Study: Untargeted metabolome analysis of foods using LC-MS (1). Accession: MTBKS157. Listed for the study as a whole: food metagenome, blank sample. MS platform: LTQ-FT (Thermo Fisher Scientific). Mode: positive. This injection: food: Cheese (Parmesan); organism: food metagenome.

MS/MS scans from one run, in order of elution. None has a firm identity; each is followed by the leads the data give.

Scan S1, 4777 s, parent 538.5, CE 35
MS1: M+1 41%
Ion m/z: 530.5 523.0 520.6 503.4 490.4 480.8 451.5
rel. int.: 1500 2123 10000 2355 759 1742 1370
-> Likely inorganic or metal-containing ion.

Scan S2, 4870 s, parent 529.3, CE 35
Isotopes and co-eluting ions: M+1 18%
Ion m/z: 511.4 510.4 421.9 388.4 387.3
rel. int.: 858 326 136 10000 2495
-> Tentative composition C27H47NO7P+. What was isolated is the M+1 isotope of that ion.

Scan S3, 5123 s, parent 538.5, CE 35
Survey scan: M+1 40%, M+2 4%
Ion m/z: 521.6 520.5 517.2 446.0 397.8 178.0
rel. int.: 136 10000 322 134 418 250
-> Likely inorganic or metal-containing ion.
